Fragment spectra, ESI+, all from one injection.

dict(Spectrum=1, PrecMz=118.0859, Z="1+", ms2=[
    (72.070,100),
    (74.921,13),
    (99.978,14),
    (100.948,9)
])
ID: Ion formula probably C5H12NO2+. Much of the strong signal is not assigned to this ion. RT = 6.5 min

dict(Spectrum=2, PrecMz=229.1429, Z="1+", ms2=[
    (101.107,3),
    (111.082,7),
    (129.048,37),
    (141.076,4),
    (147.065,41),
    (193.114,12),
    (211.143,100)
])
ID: Ion formula probably C12H21O4+. A better scan would help confirm this. Much of the strong signal is not assigned to this ion. RT = 6.5 min

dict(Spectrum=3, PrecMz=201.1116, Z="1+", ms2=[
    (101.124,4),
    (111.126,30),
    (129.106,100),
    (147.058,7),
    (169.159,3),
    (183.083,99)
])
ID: Ion formula probably C10H17O4+. A better scan would help confirm this. Much of the strong signal is not assigned to this ion. RT = 6.5 min

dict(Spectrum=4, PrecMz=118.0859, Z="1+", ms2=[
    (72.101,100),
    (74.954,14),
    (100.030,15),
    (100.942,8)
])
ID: Ion formula probably C5H12NO2+. Much of the strong signal is not assigned to this ion. RT = 6.5 min

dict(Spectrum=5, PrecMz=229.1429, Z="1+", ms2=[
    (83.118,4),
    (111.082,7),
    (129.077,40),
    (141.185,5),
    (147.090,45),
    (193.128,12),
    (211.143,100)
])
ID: Ion formula probably C12H21O4+. A better scan would help confirm this. Much of the strong signal is not assigned to this ion. RT = 6.5 min

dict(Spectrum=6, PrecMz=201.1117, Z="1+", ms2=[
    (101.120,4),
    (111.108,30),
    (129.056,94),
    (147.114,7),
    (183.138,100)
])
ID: Ion formula probably C10H17O4+. A better scan would help confirm this. Much of the strong signal is not assigned to this ion. RT = 6.5 min

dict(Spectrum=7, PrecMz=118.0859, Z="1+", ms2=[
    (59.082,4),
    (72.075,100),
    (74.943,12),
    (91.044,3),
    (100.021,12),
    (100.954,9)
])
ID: Ion formula probably C5H12NO2+. Much of the strong signal is not assigned to this ion. RT = 6.5 min

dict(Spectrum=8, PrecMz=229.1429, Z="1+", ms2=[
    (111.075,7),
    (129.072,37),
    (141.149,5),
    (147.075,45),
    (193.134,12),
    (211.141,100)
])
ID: Ion formula probably C12H21O4+. A better scan would help confirm this. Much of the strong signal is not assigned to this ion. RT = 6.5 min

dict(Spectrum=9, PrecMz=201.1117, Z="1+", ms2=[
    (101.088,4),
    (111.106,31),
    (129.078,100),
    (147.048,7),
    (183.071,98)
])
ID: Ion formula probably C10H17O4+. A better scan would help confirm this. Much of the strong signal is not assigned to this ion. RT = 6.5 min

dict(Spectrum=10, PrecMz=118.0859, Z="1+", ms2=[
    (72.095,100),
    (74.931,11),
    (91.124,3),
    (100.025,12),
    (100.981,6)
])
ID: The ion is C5H12NO2+. RT = 6.5 min

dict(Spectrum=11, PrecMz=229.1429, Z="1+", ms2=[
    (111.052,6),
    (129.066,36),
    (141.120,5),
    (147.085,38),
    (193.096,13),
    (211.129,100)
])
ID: Ion formula probably C12H21O4+. A better scan would help confirm this. RT = 6.5 min

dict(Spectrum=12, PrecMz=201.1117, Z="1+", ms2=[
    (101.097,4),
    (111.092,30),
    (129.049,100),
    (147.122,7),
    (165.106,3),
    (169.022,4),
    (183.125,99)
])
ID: Ion formula probably C10H17O4+. A better scan would help confirm this. Much of the strong signal is not assigned to this ion. RT = 6.5 min

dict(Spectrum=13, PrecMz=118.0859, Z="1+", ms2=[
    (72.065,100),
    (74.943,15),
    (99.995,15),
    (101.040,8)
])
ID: Ion formula probably C5H12NO2+. Much of the strong signal is not assigned to this ion. RT = 6.5 min

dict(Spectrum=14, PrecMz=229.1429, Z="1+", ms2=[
    (111.084,6),
    (129.071,37,"C10H9+"),
    (141.109,4),
    (147.069,44),
    (193.098,12),
    (211.133,100,"C12H19O3+ (H2O lost)")
])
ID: Ion formula probably C12H21O4+. A better scan would help confirm this. Confidence 0.72. RT = 6.6 min

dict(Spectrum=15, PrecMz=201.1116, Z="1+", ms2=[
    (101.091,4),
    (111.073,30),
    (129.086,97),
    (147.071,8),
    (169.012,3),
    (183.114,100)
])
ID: Ion formula probably C10H17O4+. A better scan would help confirm this. Much of the strong signal is not assigned to this ion. RT = 6.6 min

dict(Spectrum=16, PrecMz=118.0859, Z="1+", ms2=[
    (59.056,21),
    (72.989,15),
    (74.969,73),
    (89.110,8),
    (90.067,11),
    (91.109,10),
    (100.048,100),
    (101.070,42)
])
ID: Ion formula probably C5H12NO2+. A better scan would help confirm this. Much of the strong signal is not assigned to this ion. RT = 6.6 min

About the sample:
Organism or sample type: Homo sapiens
Acquired on: LTQ Orbitrap Velos (Thermo Scientific)
Study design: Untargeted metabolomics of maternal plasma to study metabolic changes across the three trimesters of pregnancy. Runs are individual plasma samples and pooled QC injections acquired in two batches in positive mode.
Sample: material: maternal plasma
Title: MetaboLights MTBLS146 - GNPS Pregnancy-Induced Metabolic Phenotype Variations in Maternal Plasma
Keywords: Homo sapiens
